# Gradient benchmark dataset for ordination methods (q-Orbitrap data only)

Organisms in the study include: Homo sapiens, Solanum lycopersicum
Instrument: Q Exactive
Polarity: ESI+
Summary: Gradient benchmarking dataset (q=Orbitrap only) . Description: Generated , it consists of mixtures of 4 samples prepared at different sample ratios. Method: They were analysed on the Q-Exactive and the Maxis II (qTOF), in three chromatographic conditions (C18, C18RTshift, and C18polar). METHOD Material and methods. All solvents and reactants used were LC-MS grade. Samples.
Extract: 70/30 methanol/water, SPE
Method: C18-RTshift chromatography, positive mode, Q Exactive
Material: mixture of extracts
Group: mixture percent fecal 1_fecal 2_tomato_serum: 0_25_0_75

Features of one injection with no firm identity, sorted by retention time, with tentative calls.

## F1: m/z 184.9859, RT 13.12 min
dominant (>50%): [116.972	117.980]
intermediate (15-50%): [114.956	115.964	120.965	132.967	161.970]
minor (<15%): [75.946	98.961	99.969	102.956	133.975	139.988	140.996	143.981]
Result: Reads as inorganic or metal-containing ion. Confidence 0.80.

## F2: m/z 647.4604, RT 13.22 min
dominant (>50%): [647.461 [C42H64O3P+ (precursor)]]
intermediate (15-50%): [147.117 [C11H15+]	235.052 [C12H12O3P+]	291.114 [C16H20O3P+]]
minor (<15%): [81.069 [C6H9+]	91.054 [C7H7+]	101.011	119.086 [C9H11+]	125.879	145.033	185.229	347.177 [C20H28O3P+]	372.805	433.676]
Result: [M+H]+ of C42H63O3P; best candidate, uncertain: Irgafos 168, CC(C)(C)c1ccc(OP(Oc2ccc(C(C)(C)C)cc2C(C)(C)C)Oc2ccc(C(C)(C)C)cc2C(C)(C)C)c(C(C)(C)C)c1. Confidence 0.60.
Possible structures for C42H63O3P [M+H]+ (probability): Irgafos 168, CC(C)(C)c1ccc(OP(Oc2ccc(C(C)(C)C)cc2C(C)(C)C)Oc2ccc(C(C)(C)C)cc2C(C)(C)C)c(C(C)(C)C)c1, p=0.60 | tris(3,5-ditert-butylphenyl) phosphite, CC(C)(C)c1cc(OP(Oc2cc(C(C)(C)C)cc(C(C)(C)C)c2)Oc2cc(C(C)(C)C)cc(C(C)(C)C)c2)cc(C(C)(C)C)c1, p=0.04 | not listed, p=0.36

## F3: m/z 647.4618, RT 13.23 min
dominant (>50%): [647.459 [C42H64O3P+ (precursor)]]
intermediate (15-50%): [147.117 [C11H15+]	235.051 [C12H12O3P+]	291.113	347.178]
minor (<15%): [76.898	107.086 [C8H11+]	125.006	126.887	192.167	205.072	367.112	441.290]
Result: [M+H]+ of C42H63O3P; best candidate, uncertain: Irgafos 168, CC(C)(C)c1ccc(OP(Oc2ccc(C(C)(C)C)cc2C(C)(C)C)Oc2ccc(C(C)(C)C)cc2C(C)(C)C)c(C(C)(C)C)c1. Confidence 0.61.
Possible structures for C42H63O3P [M+H]+ (probability): Irgafos 168, CC(C)(C)c1ccc(OP(Oc2ccc(C(C)(C)C)cc2C(C)(C)C)Oc2ccc(C(C)(C)C)cc2C(C)(C)C)c(C(C)(C)C)c1, p=0.61 | tris(3,5-ditert-butylphenyl) phosphite, CC(C)(C)c1cc(OP(Oc2cc(C(C)(C)C)cc(C(C)(C)C)c2)Oc2cc(C(C)(C)C)cc(C(C)(C)C)c2)cc(C(C)(C)C)c1, p=0.04 | not listed, p=0.35

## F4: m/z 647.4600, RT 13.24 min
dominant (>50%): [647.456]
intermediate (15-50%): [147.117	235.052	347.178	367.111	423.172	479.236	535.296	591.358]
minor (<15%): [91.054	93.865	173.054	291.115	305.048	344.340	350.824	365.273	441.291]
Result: Ion formula probably C42H64O3P+. A better scan would help confirm this.

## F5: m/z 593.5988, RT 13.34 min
dominant (>50%): [310.311 [C20H40NO+]]
intermediate (15-50%): [309.326 [C20H41N2+]	327.338 [C20H43N2O+]]
minor (<15%): [501.307	593.600 [C38H77N2O2+ (precursor)]]
Result: Tentatively CCCCCCCCCCCCCCCCCC(=O)NCCNC(=O)CCCCCCCCCCCCCCCCC or a related isomer (C38H76N2O2, [M+H]+). Confidence 0.52.
Possible structures for C38H76N2O2 [M+H]+ (probability): CCCCCCCCCCCCCCCCCC(=O)NCCNC(=O)CCCCCCCCCCCCCCCCC, p=0.44 | not listed, p=0.56

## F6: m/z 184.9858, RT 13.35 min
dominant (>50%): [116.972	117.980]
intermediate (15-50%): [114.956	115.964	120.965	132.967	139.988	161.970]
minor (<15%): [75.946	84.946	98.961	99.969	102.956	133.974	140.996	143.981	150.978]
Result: Reads as inorganic or metal-containing ion. Confidence 0.80.

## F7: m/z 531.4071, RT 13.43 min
dominant (>50%): [165.091 [C10H13O2+]]
intermediate (15-50%): [105.001	265.107 [C14H17O5+]]
minor (<15%): [71.086 [C5H11+]	73.029 [C3H5O2+]	83.086 [C6H11+]	85.101 [C6H13+]	97.102 [C7H13+]	109.894	111.117 [C8H15+]	119.086 [C9H11+]	147.081 [C10H11O+]	149.096 [C10H13O+]	171.084	431.390 [C29H51O2+]	438.017	491.013]
Result: Tentatively Cc1c(C)c(OC(=O)CCC(=O)O)c(C)c2c1CCC(C)(CCCC(C)CCCC(C)CCCC(C)C)O2 or a related isomer (C33H54O5, [M+H]+). Confidence 0.53.
Possible structures for C33H54O5 [M+H]+ (probability): vitamin e succinate, Cc1c(C)c2c(c(C)c1OC(=O)CCC(=O)O)CCC(C)(CCCC(C)CCCC(C)CCCC(C)C)O2, p=0.30 | Cc1c(C)c(OC(=O)CCC(=O)O)c(C)c2c1CCC(C)(CCCC(C)CCCC(C)CCCC(C)C)O2, p=0.14 | C=CC(O)OC(=O)Oc1c(C)c(C)c2c(c1C)CCC(C)(CCCC(C)CCCC(C)CCCC(C)C)O2, p=0.08 | COC(=O)CC(=O)Oc1c(C)c(C)c2c(c1C)CCC(C)(CCCC(C)CCCC(C)CCCC(C)C)O2, p=0.07 | not listed, p=0.41

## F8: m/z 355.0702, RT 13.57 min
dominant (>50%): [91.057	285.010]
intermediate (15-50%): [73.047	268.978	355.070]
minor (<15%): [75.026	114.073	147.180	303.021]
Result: Reads as siloxane background ion. Confidence 0.95.

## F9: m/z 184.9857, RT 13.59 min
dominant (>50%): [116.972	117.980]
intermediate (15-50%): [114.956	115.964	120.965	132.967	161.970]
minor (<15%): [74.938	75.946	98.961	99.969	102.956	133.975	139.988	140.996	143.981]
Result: Reads as inorganic or metal-containing ion. Confidence 0.80.

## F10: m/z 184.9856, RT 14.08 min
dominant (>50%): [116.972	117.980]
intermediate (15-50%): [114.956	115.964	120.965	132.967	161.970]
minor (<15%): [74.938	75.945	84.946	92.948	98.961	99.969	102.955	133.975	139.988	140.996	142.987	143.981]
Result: Reads as inorganic or metal-containing ion. Confidence 0.80.

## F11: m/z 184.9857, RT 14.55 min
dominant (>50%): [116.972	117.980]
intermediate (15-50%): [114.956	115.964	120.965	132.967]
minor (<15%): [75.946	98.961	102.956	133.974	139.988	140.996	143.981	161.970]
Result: Reads as inorganic or metal-containing ion. Confidence 0.80.

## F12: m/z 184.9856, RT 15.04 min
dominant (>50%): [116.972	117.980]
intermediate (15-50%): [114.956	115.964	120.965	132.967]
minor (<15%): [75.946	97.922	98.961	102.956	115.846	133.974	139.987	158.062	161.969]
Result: Reads as inorganic or metal-containing ion. Confidence 0.80.

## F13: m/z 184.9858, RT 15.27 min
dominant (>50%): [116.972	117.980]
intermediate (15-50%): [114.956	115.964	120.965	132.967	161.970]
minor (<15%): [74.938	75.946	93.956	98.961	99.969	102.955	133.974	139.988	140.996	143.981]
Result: Reads as inorganic or metal-containing ion. Confidence 0.80.

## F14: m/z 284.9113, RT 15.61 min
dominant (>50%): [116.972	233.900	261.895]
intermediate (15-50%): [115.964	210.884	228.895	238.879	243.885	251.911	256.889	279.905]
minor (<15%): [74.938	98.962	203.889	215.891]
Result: Reads as inorganic or metal-containing ion. Confidence 0.80.

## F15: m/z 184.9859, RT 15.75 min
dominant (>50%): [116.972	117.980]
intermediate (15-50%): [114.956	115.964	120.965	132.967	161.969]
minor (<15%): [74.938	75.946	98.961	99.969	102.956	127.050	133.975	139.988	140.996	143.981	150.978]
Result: Reads as inorganic or metal-containing ion. Confidence 0.80.

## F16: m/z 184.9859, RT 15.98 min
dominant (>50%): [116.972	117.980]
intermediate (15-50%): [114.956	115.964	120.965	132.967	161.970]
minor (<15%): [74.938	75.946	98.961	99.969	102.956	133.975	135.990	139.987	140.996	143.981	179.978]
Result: Reads as inorganic or metal-containing ion. Confidence 0.80.
